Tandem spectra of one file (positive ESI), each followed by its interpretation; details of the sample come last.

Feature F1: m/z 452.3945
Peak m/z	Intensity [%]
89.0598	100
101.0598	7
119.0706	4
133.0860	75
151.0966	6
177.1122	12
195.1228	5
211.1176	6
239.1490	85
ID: [M+NH4]+ of C24H50O6; probably CCCCCCCCCCCCCCOCCOCCOCCOCCOCCO or a near isomer. Class: Organooxygen compounds. tR 6.4 min.
Ranked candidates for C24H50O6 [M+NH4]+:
  0.74 CCCCCCCCCCCCCCOCCOCCOCCOCCOCCO
  0.26 not listed
Peak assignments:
  101.0598: C5H9O2+
  151.0966: C6H15O4+
  195.1228: C8H19O5+
  211.1176: C8H19O6+
  239.1490: C10H23O6+

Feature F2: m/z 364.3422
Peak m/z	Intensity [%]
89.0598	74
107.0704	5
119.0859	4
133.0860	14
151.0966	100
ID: [M+NH4]+ of C20H42O4; a weak lead is 2-[2-(2-tetradecoxyethoxy)ethoxy]ethanol, CCCCCCCCCCCCCCOCCOCCOCCO or something close to it. Class: Organooxygen compounds. tR 6.4 min.
Ranked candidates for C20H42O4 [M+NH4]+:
  0.59 2-[2-(2-tetradecoxyethoxy)ethoxy]ethanol, CCCCCCCCCCCCCCOCCOCCOCCO
  0.41 not listed
Peak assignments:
  107.0704: C4H11O3+
  119.0859: C9H11+
  151.0966: C6H15O4+

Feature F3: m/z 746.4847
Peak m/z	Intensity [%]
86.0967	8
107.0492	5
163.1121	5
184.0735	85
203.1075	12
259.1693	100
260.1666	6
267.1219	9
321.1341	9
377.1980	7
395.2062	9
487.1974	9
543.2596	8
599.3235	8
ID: Fragments with one fitting formula: 163.1121 C11H15O+, 107.0492 C7H7O+, 86.0967 C5H12N+. tR 6.4 min.

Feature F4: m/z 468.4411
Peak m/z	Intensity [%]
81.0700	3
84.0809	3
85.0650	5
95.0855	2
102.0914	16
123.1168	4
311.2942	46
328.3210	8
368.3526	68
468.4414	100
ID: [M+H]+ of C29H57NO3; probably CCCCCCCCCCCCCCCCCC(=O)OCCN1C(C)(C)CC(O)CC1(C)C or a near isomer. Class: Fatty Acyls. tR 6.4 min.
Ranked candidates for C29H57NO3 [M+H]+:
  0.71 CCCCCCCCCCCCCCCCCC(=O)OCCN1C(C)(C)CC(O)CC1(C)C
  0.29 not listed
Peak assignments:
  81.0700: C6H9+
  84.0809: C5H10N+
  85.0650: C5H9O+
  102.0914: C5H12NO+
  123.1168: C9H15+
  311.2942: C20H39O2+
  328.3210: C20H42NO2+
  368.3526: C23H46NO2+
  468.4414: precursor

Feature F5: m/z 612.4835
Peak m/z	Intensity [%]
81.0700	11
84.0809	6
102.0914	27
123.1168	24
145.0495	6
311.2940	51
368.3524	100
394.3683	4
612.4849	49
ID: Ion formula probably C35H66NO7+. tR 6.4 min.
Ranked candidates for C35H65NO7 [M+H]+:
  0.20 CCCCCCCCCCCCCCCCCC(=O)OCCN1C(C)(C)CC(OC(=O)CCC(=O)OCCO)CC1(C)C (in silico)
  0.80 not listed
Peak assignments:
  81.0700: C6H9+
  84.0809: C5H10N+
  102.0914: C5H12NO+
  123.1168: C9H15+
  145.0495: C6H9O4+
  311.2940: C20H39O2+
  368.3524: C23H46NO2+
  394.3683: C25H48NO2+
  612.4849: precursor

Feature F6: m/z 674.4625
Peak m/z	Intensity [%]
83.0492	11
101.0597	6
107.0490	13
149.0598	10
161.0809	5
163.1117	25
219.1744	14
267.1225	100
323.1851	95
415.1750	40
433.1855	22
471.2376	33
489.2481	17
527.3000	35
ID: Likely CC(C)(C)c1cc(CCC(=O)OCC(CO)(CO)COC(=O)CCc2cc(C(C)(C)C)c(O)c(C(C)(C)C)c2)cc(C(C)(C)C)c1O (C39H60O8, [M+NH4]+). Class: Benzene and substituted derivatives. tR 6.4 min.
Ranked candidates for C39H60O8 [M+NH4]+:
  0.77 CC(C)(C)c1cc(CCC(=O)OCC(CO)(CO)COC(=O)CCc2cc(C(C)(C)C)c(O)c(C(C)(C)C)c2)cc(C(C)(C)C)c1O
  0.23 not listed
Peak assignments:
  83.0492: C5H7O+
  101.0597: C5H9O2+
  107.0490: C7H7O+ hydroxybenzyl
  149.0598: C9H9O2+
  161.0809: C7H13O4+
  163.1117: C11H15O+
  219.1744: C15H23O+ (piece *Cc1cc(C(C)(C)C)c(O)c(C(C)(C)C)c1)
  267.1225: C14H19O5+
  323.1851: C18H27O5+
  433.1855: C23H29O8+
  489.2481: C27H37O8+

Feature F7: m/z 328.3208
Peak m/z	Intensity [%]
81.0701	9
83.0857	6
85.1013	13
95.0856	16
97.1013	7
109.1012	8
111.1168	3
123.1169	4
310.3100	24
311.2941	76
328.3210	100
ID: [M+H]+ of C20H41NO2; probably NAE 18:0, CCCCCCCCCCCCCCCCCC(=O)NCCO or a near isomer. Class: Organonitrogen compounds. tR 6.5 min.
Ranked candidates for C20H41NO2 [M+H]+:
  0.82 NAE 18:0, CCCCCCCCCCCCCCCCCC(=O)NCCO
  0.18 not listed
Peak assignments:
  81.0701: C6H9+
  83.0857: C6H11+
  85.1013: C6H13+
  95.0856: C7H11+
  97.1013: C7H13+
  109.1012: C8H13+
  111.1168: C8H15+
  123.1169: C9H15+
  310.3100: C20H40NO+ (loss of H2O)
  311.2941: C20H39O2+ (loss of NH3)
  328.3210: precursor

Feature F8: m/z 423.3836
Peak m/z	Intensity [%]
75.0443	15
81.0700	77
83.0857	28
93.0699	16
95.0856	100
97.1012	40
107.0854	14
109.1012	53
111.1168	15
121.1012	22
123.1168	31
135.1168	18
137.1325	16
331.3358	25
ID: Fragments with one fitting formula: 137.1325 C10H17+, 135.1168 C10H15+, 123.1168 C9H15+, 121.1012 C9H13+, 111.1168 C8H15+, 109.1012 C8H13+, 107.0854 C8H11+, 97.1012 C7H13+, 95.0856 C7H11+, 93.0699 C7H9+, 83.0857 C6H11+, 81.0700 C6H9+, 75.0443 C3H7O2+. tR 6.5 min.

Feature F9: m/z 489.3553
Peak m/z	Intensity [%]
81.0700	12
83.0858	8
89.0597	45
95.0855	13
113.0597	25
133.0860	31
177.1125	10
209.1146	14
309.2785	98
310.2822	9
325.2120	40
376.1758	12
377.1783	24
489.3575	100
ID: Ion formula probably C30H49O5+. tR 6.6 min.
Peak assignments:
  81.0700: C6H9+
  83.0858: C6H11+
  95.0855: C7H11+
  113.0597: C6H9O2+
  309.2785: C20H37O2+
  489.3575: precursor

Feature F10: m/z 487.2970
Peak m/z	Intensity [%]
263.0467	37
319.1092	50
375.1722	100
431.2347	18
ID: Tentatively CC(C)(C)c1cc2c(c(C(C)(C)C)c1)OP(=O)(O)Oc1c(cc(C(C)(C)C)cc1C(C)(C)C)C2 (C29H43O4P, [M+H]+). Class: Organic phosphoric acids and derivatives. tR 6.6 min.
Ranked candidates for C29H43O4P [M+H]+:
  0.54 CC(C)(C)c1cc2c(c(C(C)(C)C)c1)OP(=O)(O)Oc1c(cc(C(C)(C)C)cc1C(C)(C)C)C2
  0.04 CC(C)(C)c1ccc2c(C(C)(C)C)c1Cc1c(C(C)(C)C)ccc(c1C(C)(C)C)OP(=O)(O)O2
  0.04 COP1(=O)Oc2c(cc(C(C)(C)C)cc2C(C)(C)C)-c2cc(C(C)(C)C)cc(C(C)(C)C)c2O1
  0.04 CC(C)(C)c1cc2c(c(C(C)(C)C)c1)Cc1c(cc(C(C)(C)C)cc1C(C)(C)C)OP(=O)(O)O2
  0.34 not listed
Peak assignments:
  263.0467: C13H12O4P+
  319.1092: C17H20O4P+
  375.1722: C21H28O4P+
  431.2347: C25H36O4P+ (loss of C4H8)

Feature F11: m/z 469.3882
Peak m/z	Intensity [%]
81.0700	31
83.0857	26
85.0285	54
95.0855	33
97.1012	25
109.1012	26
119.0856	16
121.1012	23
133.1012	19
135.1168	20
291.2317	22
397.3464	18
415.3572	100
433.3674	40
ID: Ion formula probably C28H53O5+. A better scan would help confirm this. tR 6.7 min.
Peak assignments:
  81.0700: C6H9+
  83.0857: C6H11+
  85.0285: C4H5O2+
  95.0855: C7H11+
  97.1012: C7H13+
  109.1012: C8H13+
  119.0856: C9H11+
  121.1012: C9H13+
  133.1012: C10H13+
  135.1168: C10H15+
  397.3464: C28H45O+ (loss of H8O4)
  415.3572: C28H47O2+ (loss of 3 H2O)
  433.3674: C28H49O3+ (loss of 2 H2O)

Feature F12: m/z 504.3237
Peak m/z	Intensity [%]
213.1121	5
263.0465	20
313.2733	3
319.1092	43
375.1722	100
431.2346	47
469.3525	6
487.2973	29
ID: Tentatively CC(C)(C)c1cc2c(c(C(C)(C)C)c1)OP(=O)(O)Oc1c(cc(C(C)(C)C)cc1C(C)(C)C)C2 (C29H43O4P, [M+NH4]+). tR 6.7 min.
Ranked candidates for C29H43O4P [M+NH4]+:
  0.63 CC(C)(C)c1cc2c(c(C(C)(C)C)c1)OP(=O)(O)Oc1c(cc(C(C)(C)C)cc1C(C)(C)C)C2
  0.37 not listed
Peak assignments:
  263.0465: C13H12O4P+
  319.1092: C17H20O4P+
  375.1722: C21H28O4P+
  431.2346: C25H36O4P+ (loss of C4H11N)
  487.2973: C29H44O4P+ (loss of NH3)

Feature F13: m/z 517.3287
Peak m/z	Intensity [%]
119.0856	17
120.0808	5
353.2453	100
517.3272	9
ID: Fragments with one fitting formula: 120.0808 C8H10N+, 119.0856 C9H11+. Tentative formulas, best first: C26H49N2O6S+, score 0.13. tR 6.7 min.

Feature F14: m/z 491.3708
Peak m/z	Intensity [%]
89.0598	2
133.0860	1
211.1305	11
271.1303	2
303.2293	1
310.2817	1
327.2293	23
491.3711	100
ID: Ion formula probably C28H52NaO5+. A better scan would help confirm this. tR 6.8 min.

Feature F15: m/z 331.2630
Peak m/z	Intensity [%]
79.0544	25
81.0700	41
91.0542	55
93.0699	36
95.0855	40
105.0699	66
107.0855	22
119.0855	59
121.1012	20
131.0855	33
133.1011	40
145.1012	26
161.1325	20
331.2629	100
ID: Likely formula C22H34O2 ([M+H]+, ion C22H35O2+). Class: Fatty Acyls. tR 6.8 min.
Peak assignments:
  79.0544: C6H7+
  81.0700: C6H9+
  91.0542: C7H7+
  93.0699: C7H9+
  95.0855: C7H11+
  105.0699: C8H9+
  107.0855: C8H11+
  119.0855: C9H11+
  121.1012: C9H13+
  131.0855: C10H11+
  133.1011: C10H13+
  145.1012: C11H13+
  161.1325: C12H17+
  331.2629: precursor

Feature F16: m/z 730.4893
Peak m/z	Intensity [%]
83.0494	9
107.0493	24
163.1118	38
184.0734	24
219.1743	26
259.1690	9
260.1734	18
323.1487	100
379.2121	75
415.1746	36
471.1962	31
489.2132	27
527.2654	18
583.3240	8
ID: Likely formula C42H64O9 ([M+NH4]+, ion C42H68NO9+). Class: Benzene and substituted derivatives. tR 6.9 min.
Ranked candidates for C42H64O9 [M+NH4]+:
  0.12 CCC(=O)OCC(CO)(COC(=O)CCc1cc(C(C)(C)C)c(O)c(C(C)(C)C)c1)COC(=O)CCc1cc(C(C)(C)C)c(O)c(C(C)(C)C)c1 (in silico)
  0.08 CC(C)(C)c1cc(CCC(=O)OCC(CO)(COCC2CO2)COC(=O)CCc2cc(C(C)(C)C)c(O)c(C(C)(C)C)c2)cc(C(C)(C)C)c1O (in silico)
  0.80 not listed
Peak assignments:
  83.0494: C5H7O+
  107.0493: C7H7O+
  163.1118: C11H15O+
  184.0734: C9H12O4+•
  219.1743: C15H23O+
  259.1690: C17H23O2+
  323.1487: C17H23O6+
  379.2121: C21H31O6+
  415.1746: C23H27O7+
  489.2132: C26H33O9+

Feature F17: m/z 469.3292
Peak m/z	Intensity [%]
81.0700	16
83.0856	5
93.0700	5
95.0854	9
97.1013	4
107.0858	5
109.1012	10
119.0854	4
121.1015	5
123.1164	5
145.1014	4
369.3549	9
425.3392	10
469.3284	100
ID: Ion formula probably C28H46NaO4+. Another ion of the same compound would help confirm this. tR 6.9 min.
Peak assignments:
  81.0700: C6H9+
  83.0856: C6H11+
  93.0700: C7H9+
  95.0854: C7H11+
  97.1013: C7H13+
  107.0858: C8H11+
  109.1012: C8H13+
  119.0854: C9H11+
  121.1015: C9H13+
  123.1164: C9H15+
  145.1014: C11H13+
  425.3392: C27H46NaO2+ (loss of CO2)
  469.3284: precursor

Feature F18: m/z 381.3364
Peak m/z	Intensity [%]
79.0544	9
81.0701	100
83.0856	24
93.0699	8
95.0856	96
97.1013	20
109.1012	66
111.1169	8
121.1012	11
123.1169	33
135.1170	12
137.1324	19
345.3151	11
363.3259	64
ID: Tentatively the lipid FA 24:1;O2 (C24H46O4, [M+H-H2O]+). tR 6.9 min.
Peak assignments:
  79.0544: C6H7+
  81.0701: C6H9+
  83.0856: C6H11+
  93.0699: C7H9+
  95.0856: C7H11+
  97.1013: C7H13+
  109.1012: C8H13+
  111.1169: C8H15+
  121.1012: C9H13+
  123.1169: C9H15+
  135.1170: C10H15+
  137.1324: C10H17+
  345.3151: C24H41O+ (loss of 2 H2O)
  363.3259: C24H43O2+ (loss of H2O)

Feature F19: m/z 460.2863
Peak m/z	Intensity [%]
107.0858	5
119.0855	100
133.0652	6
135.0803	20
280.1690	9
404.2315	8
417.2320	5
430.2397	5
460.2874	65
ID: Fragments with one fitting formula: 119.0855 C9H11+, 107.0858 C8H11+. Tentative formulas, best first: C27H42NO3S+, score 0.27; C30H38NO3+, score 0.10. tR 6.9 min.

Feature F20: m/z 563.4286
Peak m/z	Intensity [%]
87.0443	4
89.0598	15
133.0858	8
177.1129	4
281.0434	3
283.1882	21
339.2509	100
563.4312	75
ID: Fragments with one fitting formula: 89.0598 C4H9O2+. Tentative formulas, best first: C32H60NaO6+, score 0.08. tR 7.0 min.

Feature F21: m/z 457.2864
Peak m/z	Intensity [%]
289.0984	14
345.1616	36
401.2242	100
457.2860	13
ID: Likely formula C28H41O3P ([M+H]+, ion C28H42O3P+). tR 7.0 min.
Ranked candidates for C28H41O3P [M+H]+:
  0.27 CC(C)(C)c1cc(C(C)(C)C)c2op(O)oc3c(C(C)(C)C)cc(C(C)(C)C)cc3c2c1
  0.73 not listed
Peak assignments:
  289.0984: C16H18O3P+
  345.1616: C20H26O3P+
  401.2242: C24H34O3P+ (loss of C4H8)
  457.2860: precursor

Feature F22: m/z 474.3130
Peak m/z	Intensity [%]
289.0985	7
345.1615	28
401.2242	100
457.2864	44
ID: Ion formula probably C28H45NO3P+. A better scan would help confirm this. tR 7.0 min.
Peak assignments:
  289.0985: C16H18O3P+
  345.1615: C20H26O3P+
  401.2242: C24H34O3P+ (loss of C4H11N)
  457.2864: C28H42O3P+ (loss of NH3)

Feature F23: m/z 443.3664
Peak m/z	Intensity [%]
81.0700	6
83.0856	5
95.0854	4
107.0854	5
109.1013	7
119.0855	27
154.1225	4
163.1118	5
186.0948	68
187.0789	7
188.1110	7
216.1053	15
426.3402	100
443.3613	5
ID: Precursor loses NH3 to 426.3402. Tentative formulas, best first: C25H51N2O2S+, score 0.65. If right, neutral C25H50N2O2S, [M+H]+. Under C25H51N2O2S+: peaks explained: 426.3402 C25H48NO2S+, 216.1053 C10H18NO2S+, 188.1110 C9H18NOS+, 187.0789 C9H15O2S+, 186.0948 C9H16NOS+, 163.1118 C11H15O+, 154.1225 C9H16NO+, 119.0855 C9H11+, 109.1013 C8H13+, 107.0854 C8H11+, 95.0854 C7H11+, 83.0856 C6H11+, 81.0700 C6H9+. tR 7.1 min.

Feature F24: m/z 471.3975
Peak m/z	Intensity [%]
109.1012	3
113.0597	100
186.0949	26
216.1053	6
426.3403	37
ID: Precursor loses C2H7N to 426.3403. Fragments with one fitting formula: 113.0597 C6H9O2+. Tentative formulas, best first: C27H55N2O2S+, score 0.10. tR 7.1 min.

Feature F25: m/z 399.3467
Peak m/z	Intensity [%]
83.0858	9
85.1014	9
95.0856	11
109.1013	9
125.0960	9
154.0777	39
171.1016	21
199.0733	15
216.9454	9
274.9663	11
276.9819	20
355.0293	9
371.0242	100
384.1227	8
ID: Likely formula C24H46O4 ([M+H]+, ion C24H47O4+). tR 7.1 min.

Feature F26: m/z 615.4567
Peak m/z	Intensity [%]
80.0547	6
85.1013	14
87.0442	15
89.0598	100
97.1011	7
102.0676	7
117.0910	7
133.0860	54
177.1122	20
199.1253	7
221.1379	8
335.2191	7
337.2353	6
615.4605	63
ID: Ion formula probably C36H64NaO6+. A better scan would help confirm this. tR 7.2 min.
Peak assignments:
  85.1013: C6H13+
  87.0442: C4H7O2+
  97.1011: C7H13+
  117.0910: C6H13O2+
  335.2191: C18H32NaO4+
  337.2353: C18H34NaO4+
  615.4605: precursor

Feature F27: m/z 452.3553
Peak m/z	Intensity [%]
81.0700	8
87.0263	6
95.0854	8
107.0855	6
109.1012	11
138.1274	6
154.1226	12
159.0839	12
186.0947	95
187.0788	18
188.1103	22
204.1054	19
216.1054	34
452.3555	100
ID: Tentative formulas, best first: C27H50NO2S+, score 0.89. If right, neutral C27H49NO2S, [M+H]+. Under C27H50NO2S+: fragment formulas: 216.1054 C10H18NO2S+, 204.1054 C9H18NO2S+, 188.1103 C9H18NOS+, 187.0788 C9H15O2S+, 186.0947 C9H16NOS+, 159.0839 C8H15OS+, 154.1226 C9H16NO+, 138.1274 C9H16N+, 109.1012 C8H13+, 107.0855 C8H11+, 95.0854 C7H11+, 87.0263 C4H7S+, 81.0700 C6H9+. tR 7.2 min.

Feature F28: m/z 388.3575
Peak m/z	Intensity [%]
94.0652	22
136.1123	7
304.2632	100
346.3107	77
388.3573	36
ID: [M+H]+ of C26H45NO; a weak lead is N-[2,6-di(propan-2-yl)phenyl]tetradecanamide, CCCCCCCCCCCCCC(=O)Nc1c(C(C)C)cccc1C(C)C or something close to it. Class: Benzene and substituted derivatives. tR 7.2 min.
Ranked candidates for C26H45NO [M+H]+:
  0.51 N-[2,6-di(propan-2-yl)phenyl]tetradecanamide, CCCCCCCCCCCCCC(=O)Nc1c(C(C)C)cccc1C(C)C
  0.49 not listed
Peak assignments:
  94.0652: C6H8N+
  136.1123: C9H14N+
  304.2632: C20H34NO+ (loss of C6H12)
  346.3107: C23H40NO+ (loss of C3H6)
  388.3573: precursor

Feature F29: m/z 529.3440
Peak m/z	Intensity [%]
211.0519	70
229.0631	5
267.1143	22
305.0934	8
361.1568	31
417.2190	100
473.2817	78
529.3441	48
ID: Ion formula probably C32H50O4P+. tR 7.2 min.
Peak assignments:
  211.0519: C10H12O3P+
  229.0631: C10H14O4P+
  267.1143: C14H20O3P+
  305.0934: C16H18O4P+
  361.1568: C20H26O4P+
  417.2190: C24H34O4P+
  473.2817: C28H42O4P+ (loss of C4H8)
  529.3441: precursor

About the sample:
Sample origin: Homo sapiens
MS platform: Q Exactive
Clinical group: no disease reported
Extract: methanol-water (1:1)
Material: tooth powder
Method: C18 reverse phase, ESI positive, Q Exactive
Data set: phase2 1000 teeth
Tags: Teeth, Stains
